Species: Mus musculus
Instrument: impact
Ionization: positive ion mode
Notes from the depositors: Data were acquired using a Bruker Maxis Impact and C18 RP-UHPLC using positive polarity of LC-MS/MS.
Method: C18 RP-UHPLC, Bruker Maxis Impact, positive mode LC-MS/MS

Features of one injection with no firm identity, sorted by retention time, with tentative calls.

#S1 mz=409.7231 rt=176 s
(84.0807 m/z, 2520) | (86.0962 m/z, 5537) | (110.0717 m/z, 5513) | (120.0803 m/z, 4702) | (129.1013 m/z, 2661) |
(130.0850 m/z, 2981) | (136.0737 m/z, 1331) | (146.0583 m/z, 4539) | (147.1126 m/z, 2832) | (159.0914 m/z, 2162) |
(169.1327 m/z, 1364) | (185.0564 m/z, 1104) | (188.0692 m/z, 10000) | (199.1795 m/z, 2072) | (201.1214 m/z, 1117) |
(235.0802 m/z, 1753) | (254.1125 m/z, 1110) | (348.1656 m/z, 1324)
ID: Low-mass fragments fit 159.0914 C10H11N2+, 120.0803 C8H10N+, 86.0962 C5H12N+, 84.0807 C5H10N+. Possible markers: 159.0914 (tryptophan immonium), 120.0803 (phenylalanine immonium), 86.0962 (leucine or isoleucine immonium). Formula: undetermined. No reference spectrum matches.

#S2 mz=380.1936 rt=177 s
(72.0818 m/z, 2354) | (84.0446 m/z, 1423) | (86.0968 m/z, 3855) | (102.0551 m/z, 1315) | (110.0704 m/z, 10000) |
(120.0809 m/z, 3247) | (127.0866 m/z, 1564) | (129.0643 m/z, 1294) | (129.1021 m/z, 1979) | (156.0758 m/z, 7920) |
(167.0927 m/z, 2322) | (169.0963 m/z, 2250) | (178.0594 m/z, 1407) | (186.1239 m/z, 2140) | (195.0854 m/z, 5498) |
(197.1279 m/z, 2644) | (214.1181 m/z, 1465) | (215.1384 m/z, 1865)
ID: Low-mass fragments fit 156.0758 C6H10N3O2+, 129.1021 C6H13N2O+, 127.0866 C6H11N2O+, 120.0809 C8H10N+, 110.0704 C5H8N3+, 102.0551 C4H8NO2+, 86.0968 C5H12N+, 84.0446 C4H6NO+. Possible markers: 120.0809 (phenylalanine immonium), 110.0704 (histidine immonium), 86.0968 (leucine or isoleucine immonium). Formula: undetermined. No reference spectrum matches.

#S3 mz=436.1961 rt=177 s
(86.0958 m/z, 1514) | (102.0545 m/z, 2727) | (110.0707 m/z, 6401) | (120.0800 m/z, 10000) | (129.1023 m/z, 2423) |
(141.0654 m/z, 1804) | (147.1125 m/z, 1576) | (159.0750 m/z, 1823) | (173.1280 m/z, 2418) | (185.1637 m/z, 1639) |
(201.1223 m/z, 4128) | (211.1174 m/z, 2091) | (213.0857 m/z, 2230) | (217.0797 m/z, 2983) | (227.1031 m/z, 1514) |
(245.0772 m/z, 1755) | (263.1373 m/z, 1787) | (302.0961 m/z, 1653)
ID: Low-mass fragments fit 159.0750 C6H11N2O3+, 141.0654 C6H9N2O2+, 129.1023 C6H13N2O+, 120.0800 C8H10N+, 110.0707 C5H8N3+, 102.0545 C4H8NO2+, 86.0958 C5H12N+. Possible markers: 120.0800 (phenylalanine immonium), 110.0707 (histidine immonium), 86.0958 (leucine or isoleucine immonium). Ranked ion formulas (unconfirmed): C21H27N5NaO4+, score 0.09. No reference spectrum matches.

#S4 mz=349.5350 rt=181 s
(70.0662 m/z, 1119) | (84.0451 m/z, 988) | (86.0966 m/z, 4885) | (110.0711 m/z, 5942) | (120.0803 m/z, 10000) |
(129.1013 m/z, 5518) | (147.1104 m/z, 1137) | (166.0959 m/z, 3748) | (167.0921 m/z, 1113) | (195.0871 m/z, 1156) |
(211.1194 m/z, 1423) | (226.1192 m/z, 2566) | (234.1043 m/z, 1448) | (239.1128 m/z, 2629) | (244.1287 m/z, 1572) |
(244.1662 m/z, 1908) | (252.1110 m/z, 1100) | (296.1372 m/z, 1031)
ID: Low-mass fragments fit 120.0803 C8H10N+, 86.0966 C5H12N+. Possible markers: 120.0803 (phenylalanine immonium), 86.0966 (leucine or isoleucine immonium). Formula: undetermined. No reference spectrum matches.

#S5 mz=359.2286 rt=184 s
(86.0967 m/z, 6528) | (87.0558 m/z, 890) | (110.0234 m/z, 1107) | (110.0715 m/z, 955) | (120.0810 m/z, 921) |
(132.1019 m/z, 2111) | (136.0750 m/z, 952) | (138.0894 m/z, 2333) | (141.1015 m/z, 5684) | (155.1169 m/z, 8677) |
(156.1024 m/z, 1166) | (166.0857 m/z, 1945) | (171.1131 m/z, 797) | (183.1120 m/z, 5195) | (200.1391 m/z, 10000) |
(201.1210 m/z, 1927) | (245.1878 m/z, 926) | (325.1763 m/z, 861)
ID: [M+H]+ of C16H30N4O5; a weak lead is Asn-Leu-Ile, CCC(C)C(NC(=O)C(CC(C)C)NC(=O)C(N)CC(N)=O)C(=O)O or something close to it. Likely class: Polypeptides. Confidence 0.52.
Assigned peaks: 86.0967 C5H12N+; 87.0558 C3H7N2O+; 110.0234 C5H4NO2+; 110.0715 C5H8N3+; 120.0810 C8H10N+; 132.1019 C6H14NO2+; 136.0750 C8H10NO+; 138.0894 C6H10N4+•; 141.1015 C7H13N2O+; 155.1169 C8H15N2O+; 166.0857 C9H12NO2+; 171.1131 C8H15N2O2+; 183.1120 C9H15N2O2+; 200.1391 C9H18N3O2+

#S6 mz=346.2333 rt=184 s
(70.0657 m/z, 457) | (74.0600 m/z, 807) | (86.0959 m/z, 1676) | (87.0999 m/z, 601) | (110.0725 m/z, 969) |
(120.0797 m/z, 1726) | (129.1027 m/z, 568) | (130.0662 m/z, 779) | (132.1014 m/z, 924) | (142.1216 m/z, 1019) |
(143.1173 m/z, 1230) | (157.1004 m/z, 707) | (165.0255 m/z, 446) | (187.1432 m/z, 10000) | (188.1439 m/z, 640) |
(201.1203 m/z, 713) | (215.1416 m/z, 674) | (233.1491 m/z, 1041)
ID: [M+H]+ of C16H31N3O5; a weak lead is Thr-Leu-Ile, CCC(C)C(NC(=O)C(CC(C)C)NC(=O)C(N)C(C)O)C(=O)O or something close to it. Likely class: Polypeptides. Confidence 0.50.
Assigned peaks: 70.0657 C4H8N+; 74.0600 C3H8NO+; 86.0959 C5H12N+; 120.0797 C8H10N+; 129.1027 C6H13N2O+; 132.1014 C6H14NO2+; 142.1216 C8H16NO+; 143.1173 C7H15N2O+; 157.1004 C12H13+; 187.1432 C9H19N2O2+; 215.1416 C15H19O+; 233.1491 C10H21N2O4+
Possible structures for C16H31N3O5 [M+H]+ (probability): Thr-Ile-Leu, CCC(C)C(NC(=O)C(N)C(C)O)C(=O)NC(CC(C)C)C(=O)O (0.10); Thr-Ile-Ile, CCC(C)C(NC(=O)C(NC(=O)C(N)C(C)O)C(C)CC)C(=O)O (0.08); Thr-Leu-Ile, CCC(C)C(NC(=O)C(CC(C)C)NC(=O)C(N)C(C)O)C(=O)O (0.05); Thr-Leu-Leu, CC(C)CC(NC(=O)C(CC(C)C)NC(=O)C(N)C(C)O)C(=O)O (0.04); none of these (0.73)

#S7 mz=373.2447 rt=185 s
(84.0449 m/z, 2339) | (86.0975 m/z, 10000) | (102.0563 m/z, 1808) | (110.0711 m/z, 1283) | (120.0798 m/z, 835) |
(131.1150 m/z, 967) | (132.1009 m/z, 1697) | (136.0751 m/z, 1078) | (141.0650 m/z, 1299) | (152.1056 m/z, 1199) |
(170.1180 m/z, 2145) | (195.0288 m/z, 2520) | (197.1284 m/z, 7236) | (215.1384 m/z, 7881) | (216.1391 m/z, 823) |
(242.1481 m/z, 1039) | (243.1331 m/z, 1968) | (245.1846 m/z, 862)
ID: Likely formula C17H32N4O5 ([M+H]+, ion C17H33N4O5+). Confidence 0.85.
Assigned peaks: 84.0449 C4H6NO+; 110.0711 C5H8N3+; 120.0798 C8H10N+; 132.1009 C6H14NO2+; 136.0751 C8H10NO+; 141.0650 C6H9N2O2+; 152.1056 C9H14NO+; 197.1284 C10H17N2O2+; 215.1384 C10H19N2O3+; 242.1481 C11H20N3O3+; 243.1331 C11H19N2O4+; 245.1846 C12H25N2O3+

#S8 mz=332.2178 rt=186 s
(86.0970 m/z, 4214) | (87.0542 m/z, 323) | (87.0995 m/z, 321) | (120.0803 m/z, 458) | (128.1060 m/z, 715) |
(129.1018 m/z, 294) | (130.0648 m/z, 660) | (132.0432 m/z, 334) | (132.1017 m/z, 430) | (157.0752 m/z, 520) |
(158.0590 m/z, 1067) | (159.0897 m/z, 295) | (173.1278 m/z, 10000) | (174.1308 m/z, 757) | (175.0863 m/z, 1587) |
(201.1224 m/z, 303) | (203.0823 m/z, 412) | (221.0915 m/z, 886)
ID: Tentative composition C15H30N3O5+. Confidence 0.68.
Assigned peaks: 86.0970 C5H12N+; 120.0803 C8H10N+; 128.1060 C7H14NO+; 130.0648 C9H8N+; 132.1017 C6H14NO2+; 157.0752 C10H9N2+; 158.0590 C10H8NO+; 173.1278 C8H17N2O2+; 175.0863 C10H11N2O+
Possible structures for C15H29N3O5 [M+H]+ (probability): Ser-Leu-Leu, CC(C)CC(NC(=O)C(CC(C)C)NC(=O)C(N)CO)C(=O)O (0.15); Ser-Ile-Ile, CCC(C)C(NC(=O)C(NC(=O)C(N)CO)C(C)CC)C(=O)O (0.04); Thr-Val-Leu, CC(C)CC(NC(=O)C(NC(=O)C(N)C(C)O)C(C)C)C(=O)O (0.04); Ser-Ile-Leu, CCC(C)C(NC(=O)C(N)CO)C(=O)NC(CC(C)C)C(=O)O (0.04); Ser-Leu-Ile, CCC(C)C(NC(=O)C(CC(C)C)NC(=O)C(N)CO)C(=O)O (0.03); none of these (0.70)

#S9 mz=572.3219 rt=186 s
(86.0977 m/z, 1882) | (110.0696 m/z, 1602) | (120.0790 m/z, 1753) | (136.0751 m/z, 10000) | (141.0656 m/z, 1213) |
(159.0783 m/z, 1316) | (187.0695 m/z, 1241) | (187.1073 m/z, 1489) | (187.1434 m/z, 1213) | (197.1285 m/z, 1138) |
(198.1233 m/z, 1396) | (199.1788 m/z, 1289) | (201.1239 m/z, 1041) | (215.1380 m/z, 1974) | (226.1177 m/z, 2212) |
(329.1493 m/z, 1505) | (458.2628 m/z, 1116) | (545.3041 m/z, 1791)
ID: Formula: undetermined. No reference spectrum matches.

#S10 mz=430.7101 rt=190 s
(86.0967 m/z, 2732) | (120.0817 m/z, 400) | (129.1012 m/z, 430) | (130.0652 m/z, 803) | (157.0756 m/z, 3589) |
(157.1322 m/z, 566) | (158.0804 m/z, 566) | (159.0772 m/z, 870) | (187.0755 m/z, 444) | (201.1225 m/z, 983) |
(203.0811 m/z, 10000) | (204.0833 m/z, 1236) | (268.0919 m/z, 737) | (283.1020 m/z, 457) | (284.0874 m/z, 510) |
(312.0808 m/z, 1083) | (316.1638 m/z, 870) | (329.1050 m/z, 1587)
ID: Low-mass fragments fit 157.0756 C10H9N2+, 130.0652 C9H8N+, 86.0967 C5H12N+. Possible markers: 86.0967 (leucine or isoleucine immonium). Formula: undetermined. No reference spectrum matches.

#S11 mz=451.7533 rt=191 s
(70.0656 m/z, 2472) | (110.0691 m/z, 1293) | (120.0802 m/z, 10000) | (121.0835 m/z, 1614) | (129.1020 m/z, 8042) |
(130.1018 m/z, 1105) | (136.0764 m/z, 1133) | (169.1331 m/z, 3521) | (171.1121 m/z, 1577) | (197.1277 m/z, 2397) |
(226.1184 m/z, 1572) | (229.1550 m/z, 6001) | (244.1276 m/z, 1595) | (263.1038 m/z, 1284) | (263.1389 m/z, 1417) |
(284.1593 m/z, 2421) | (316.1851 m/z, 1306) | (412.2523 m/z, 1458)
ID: Low-mass fragments fit 169.1331 C9H17N2O+, 129.1020 C6H13N2O+, 120.0802 C8H10N+, 70.0656 C4H8N+. Possible markers: 120.0802 (phenylalanine immonium), 70.0656 (proline immonium). Formula: undetermined. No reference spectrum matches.

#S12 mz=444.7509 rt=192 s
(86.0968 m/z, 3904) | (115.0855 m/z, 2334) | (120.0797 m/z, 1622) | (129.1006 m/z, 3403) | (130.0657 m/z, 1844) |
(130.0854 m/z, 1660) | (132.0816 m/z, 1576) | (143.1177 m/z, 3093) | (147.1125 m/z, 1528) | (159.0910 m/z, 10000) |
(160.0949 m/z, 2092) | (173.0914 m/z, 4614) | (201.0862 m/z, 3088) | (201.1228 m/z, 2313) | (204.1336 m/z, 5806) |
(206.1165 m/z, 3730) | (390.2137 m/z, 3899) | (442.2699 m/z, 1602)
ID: Low-mass fragments fit 173.0914 C7H13N2O3+, 159.0910 C10H11N2+, 143.1177 C7H15N2O+, 120.0797 C8H10N+, 115.0855 C5H11N2O+, 86.0968 C5H12N+. Possible markers: 159.0910 (tryptophan immonium), 120.0797 (phenylalanine immonium), 86.0968 (leucine or isoleucine immonium). Formula: undetermined. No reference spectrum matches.

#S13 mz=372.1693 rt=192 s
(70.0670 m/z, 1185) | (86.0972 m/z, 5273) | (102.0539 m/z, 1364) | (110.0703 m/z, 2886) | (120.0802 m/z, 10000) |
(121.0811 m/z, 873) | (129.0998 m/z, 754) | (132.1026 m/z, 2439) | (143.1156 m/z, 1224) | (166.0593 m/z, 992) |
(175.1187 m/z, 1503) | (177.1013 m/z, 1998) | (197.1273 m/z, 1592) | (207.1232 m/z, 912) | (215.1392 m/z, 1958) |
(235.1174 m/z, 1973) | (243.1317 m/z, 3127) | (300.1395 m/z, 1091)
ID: Low-mass fragments fit 120.0802 C8H10N+, 110.0703 C5H8N3+, 102.0539 C4H8NO2+. Possible markers: 120.0802 (phenylalanine immonium), 110.0703 (histidine immonium). Formula: undetermined. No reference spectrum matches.

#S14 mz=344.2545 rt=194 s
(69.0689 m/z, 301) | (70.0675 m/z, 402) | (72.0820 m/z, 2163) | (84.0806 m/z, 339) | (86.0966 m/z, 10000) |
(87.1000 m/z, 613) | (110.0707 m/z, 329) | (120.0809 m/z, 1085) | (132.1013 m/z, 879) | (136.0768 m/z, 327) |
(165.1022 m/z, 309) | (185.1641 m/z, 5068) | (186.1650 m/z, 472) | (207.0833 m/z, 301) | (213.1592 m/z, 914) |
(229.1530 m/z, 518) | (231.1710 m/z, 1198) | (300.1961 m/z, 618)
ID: [M+H]+ of C17H33N3O4; a weak lead is Val-Leu-Ile, CCC(C)C(NC(=O)C(CC(C)C)NC(=O)C(N)C(C)C)C(=O)O or something close to it. Confidence 0.51.
Assigned peaks: 86.0966 C5H12N+; 120.0809 C8H10N+; 132.1013 C6H14NO2+; 185.1641 C10H21N2O+; 213.1592 C11H21N2O2+; 229.1530 C11H21N2O3+; 231.1710 C14H21N3+•
Possible structures for C17H33N3O4 [M+H]+ (probability): Val-Ile-Ile, CCC(C)C(NC(=O)C(NC(=O)C(N)C(C)C)C(C)CC)C(=O)O (0.06); Val-Ile-Leu, CCC(C)C(NC(=O)C(N)C(C)C)C(=O)NC(CC(C)C)C(=O)O (0.04); Val-Leu-Ile, CCC(C)C(NC(=O)C(CC(C)C)NC(=O)C(N)C(C)C)C(=O)O (0.03); none of these (0.87)

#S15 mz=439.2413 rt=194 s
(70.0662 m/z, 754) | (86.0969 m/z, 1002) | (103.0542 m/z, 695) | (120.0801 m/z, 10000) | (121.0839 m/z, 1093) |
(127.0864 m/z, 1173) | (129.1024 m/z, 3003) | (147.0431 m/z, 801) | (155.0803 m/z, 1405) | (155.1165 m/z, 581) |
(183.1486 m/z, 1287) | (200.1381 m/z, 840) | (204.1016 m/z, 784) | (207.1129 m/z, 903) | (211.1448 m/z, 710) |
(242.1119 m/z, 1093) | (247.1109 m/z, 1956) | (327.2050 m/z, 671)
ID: Tentative composition C25H32N3O4+. The selected precursor is its M+1 isotope peak. Confidence 0.51.

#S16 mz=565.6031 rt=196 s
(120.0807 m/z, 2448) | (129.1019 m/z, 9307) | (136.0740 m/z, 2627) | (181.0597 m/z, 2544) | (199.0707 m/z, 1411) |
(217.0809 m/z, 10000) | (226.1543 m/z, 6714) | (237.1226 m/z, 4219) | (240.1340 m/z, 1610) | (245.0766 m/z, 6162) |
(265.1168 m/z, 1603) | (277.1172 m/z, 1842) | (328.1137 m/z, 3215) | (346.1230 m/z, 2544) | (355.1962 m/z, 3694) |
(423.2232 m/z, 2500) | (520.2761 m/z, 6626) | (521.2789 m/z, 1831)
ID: Low-mass fragments fit 129.1019 C6H13N2O+, 120.0807 C8H10N+. Possible markers: 120.0807 (phenylalanine immonium). Formula: undetermined. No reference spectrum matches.

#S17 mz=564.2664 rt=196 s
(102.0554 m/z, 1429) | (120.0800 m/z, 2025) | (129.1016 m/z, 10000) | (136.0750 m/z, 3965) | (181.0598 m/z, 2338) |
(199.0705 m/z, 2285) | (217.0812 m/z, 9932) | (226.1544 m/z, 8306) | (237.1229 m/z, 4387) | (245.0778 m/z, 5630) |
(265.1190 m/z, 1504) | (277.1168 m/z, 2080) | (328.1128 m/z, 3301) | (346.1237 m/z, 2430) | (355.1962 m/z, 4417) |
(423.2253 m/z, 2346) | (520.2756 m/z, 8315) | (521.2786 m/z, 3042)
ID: Neutral losses: CO2 to 520.2756. Low-mass fragments fit 120.0800 C8H10N+, 102.0554 C4H8NO2+. Possible markers: 120.0800 (phenylalanine immonium). Formula: undetermined. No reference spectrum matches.

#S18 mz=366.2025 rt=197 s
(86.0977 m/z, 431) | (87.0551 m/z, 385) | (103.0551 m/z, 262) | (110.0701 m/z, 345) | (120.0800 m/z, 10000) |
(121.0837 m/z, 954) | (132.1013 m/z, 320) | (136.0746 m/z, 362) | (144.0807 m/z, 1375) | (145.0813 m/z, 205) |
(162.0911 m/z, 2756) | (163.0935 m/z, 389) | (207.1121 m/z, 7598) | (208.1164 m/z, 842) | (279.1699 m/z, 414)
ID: Likely formula C18H27N3O5 ([M+H]+, ion C18H28N3O5+). Likely class: Polypeptides. Confidence 1.00.
Assigned peaks: 120.0800 C8H10N+; 144.0807 C10H10N+; 162.0911 C10H12NO+; 207.1121 C11H15N2O2+; 279.1699 C15H23N2O3+ (loss of C3H5NO2)
Possible structures for C18H27N3O5 [M+H]+ (probability): Ser-Phe-Leu, CC(C)CC(NC(=O)C(Cc1ccccc1)NC(=O)C(N)CO)C(=O)O (0.23); Ser-Phe-Ile, CCC(C)C(NC(=O)C(Cc1ccccc1)NC(=O)C(N)CO)C(=O)O (0.15); none of these (0.62)

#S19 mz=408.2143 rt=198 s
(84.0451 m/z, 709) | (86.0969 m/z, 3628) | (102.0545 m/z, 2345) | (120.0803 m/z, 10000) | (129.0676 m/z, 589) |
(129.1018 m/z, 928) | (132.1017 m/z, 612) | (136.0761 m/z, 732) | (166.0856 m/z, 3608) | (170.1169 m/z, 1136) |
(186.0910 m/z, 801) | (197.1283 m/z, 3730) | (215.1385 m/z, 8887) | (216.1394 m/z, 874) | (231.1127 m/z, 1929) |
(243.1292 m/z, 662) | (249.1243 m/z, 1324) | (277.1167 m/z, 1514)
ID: [M+H]+ of C20H29N3O6; a weak lead is Glu-Leu-Phe, CC(C)CC(NC(=O)C(N)CCC(=O)O)C(=O)NC(Cc1ccccc1)C(=O)O or something close to it. Likely class: Polypeptides. Confidence 0.59.
Assigned peaks: 86.0969 C5H12N+; 102.0545 C4H8NO2+; 120.0803 C8H10N+; 129.1018 C6H13N2O+; 132.1017 C6H14NO2+; 136.0761 C8H10NO+; 166.0856 C9H12NO2+; 170.1169 C9H16NO2+; 186.0910 C12H12NO+; 197.1283 C10H17N2O2+; 215.1385 C10H19N2O3+; 231.1127 C13H15N2O2+; 277.1167 C14H17N2O4+
Possible structures for C20H29N3O6 [M+H]+ (probability): Glu-Leu-Phe, CC(C)CC(NC(=O)C(N)CCC(=O)O)C(=O)NC(Cc1ccccc1)C(=O)O (0.59); Glu-Ile-Phe, CCC(C)C(NC(=O)C(N)CCC(=O)O)C(=O)NC(Cc1ccccc1)C(=O)O (0.09); none of these (0.32)

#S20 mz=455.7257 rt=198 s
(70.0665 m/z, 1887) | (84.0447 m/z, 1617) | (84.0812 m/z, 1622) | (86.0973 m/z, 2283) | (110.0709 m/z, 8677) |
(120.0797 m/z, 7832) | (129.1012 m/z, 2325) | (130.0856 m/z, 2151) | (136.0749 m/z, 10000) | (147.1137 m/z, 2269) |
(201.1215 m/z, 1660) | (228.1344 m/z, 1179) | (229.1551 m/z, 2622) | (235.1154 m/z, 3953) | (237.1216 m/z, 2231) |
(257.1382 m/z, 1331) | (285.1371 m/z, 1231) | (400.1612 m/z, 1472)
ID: Low-mass fragments fit 120.0797 C8H10N+, 84.0812 C5H10N+, 84.0447 C4H6NO+. Possible markers: 120.0797 (phenylalanine immonium), 84.0812 (lysine or pipecolate immonium), 84.0447 (glutamate or glutamine fragment). Formula: undetermined. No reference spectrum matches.

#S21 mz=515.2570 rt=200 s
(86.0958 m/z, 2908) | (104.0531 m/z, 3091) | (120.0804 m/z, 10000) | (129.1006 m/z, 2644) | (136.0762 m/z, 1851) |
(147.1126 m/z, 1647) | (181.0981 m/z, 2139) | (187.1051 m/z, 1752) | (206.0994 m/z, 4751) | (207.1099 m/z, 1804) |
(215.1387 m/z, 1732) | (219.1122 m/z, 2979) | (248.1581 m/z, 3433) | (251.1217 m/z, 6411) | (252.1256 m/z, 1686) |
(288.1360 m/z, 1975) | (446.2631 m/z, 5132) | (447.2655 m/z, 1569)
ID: Low-mass fragments fit 120.0804 C8H10N+, 86.0958 C5H12N+. Possible markers: 120.0804 (phenylalanine immonium), 86.0958 (leucine or isoleucine immonium). Formula: undetermined. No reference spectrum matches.

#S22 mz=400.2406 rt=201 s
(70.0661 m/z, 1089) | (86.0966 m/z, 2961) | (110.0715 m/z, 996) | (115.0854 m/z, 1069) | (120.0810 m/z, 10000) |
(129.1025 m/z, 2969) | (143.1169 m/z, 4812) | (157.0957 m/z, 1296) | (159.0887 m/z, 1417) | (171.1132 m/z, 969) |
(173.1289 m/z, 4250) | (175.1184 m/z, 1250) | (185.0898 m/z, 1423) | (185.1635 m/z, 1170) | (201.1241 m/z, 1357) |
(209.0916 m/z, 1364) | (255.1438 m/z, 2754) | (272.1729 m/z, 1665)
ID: Low-mass fragments fit 129.1025 C6H13N2O+, 120.0810 C8H10N+, 115.0854 C5H11N2O+, 86.0966 C5H12N+. Possible markers: 120.0810 (phenylalanine immonium), 86.0966 (leucine or isoleucine immonium). Formula: undetermined. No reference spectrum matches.

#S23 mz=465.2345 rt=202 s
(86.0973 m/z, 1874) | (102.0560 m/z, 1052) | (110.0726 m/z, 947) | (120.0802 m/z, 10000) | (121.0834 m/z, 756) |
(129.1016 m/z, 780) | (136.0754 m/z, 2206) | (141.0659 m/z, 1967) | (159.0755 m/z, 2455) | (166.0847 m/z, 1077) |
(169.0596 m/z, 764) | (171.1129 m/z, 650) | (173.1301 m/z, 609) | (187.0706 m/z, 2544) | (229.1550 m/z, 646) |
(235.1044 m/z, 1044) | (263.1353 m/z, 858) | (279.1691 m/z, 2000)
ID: Likely formula C22H32N4O7 ([M+H]+, ion C22H33N4O7+). Confidence 0.89.
Assigned peaks: 120.0802 C8H10N+; 129.1016 C6H13N2O+; 136.0754 C8H10NO+; 141.0659 C6H9N2O2+; 159.0755 C6H11N2O3+; 169.0596 C7H9N2O3+; 171.1129 C8H15N2O2+; 187.0706 C7H11N2O4+; 229.1550 C11H21N2O3+; 279.1691 C15H23N2O3+

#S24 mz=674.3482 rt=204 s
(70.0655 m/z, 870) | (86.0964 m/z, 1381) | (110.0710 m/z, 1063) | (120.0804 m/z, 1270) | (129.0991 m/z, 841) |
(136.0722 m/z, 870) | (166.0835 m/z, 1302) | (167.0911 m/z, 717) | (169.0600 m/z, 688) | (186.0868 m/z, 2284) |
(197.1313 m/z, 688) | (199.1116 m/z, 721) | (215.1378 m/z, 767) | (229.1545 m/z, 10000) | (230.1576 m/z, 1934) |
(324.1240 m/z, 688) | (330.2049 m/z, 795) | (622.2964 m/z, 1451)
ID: Low-mass fragments fit 169.0600 C7H9N2O3+, 120.0804 C8H10N+, 86.0964 C5H12N+, 70.0655 C4H8N+. Formula: undetermined. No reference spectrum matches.

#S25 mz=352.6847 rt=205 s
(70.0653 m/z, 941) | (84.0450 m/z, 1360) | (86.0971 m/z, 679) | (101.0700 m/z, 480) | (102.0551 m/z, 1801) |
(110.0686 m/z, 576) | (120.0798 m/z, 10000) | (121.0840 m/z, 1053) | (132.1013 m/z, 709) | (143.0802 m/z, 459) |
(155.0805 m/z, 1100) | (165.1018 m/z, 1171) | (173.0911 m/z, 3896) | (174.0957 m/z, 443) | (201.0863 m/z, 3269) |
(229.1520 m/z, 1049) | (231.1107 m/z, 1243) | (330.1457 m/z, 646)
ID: Low-mass fragments fit 120.0798 C8H10N+, 102.0551 C4H8NO2+, 70.0653 C4H8N+. Possible markers: 120.0798 (phenylalanine immonium). Formula: undetermined. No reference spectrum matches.
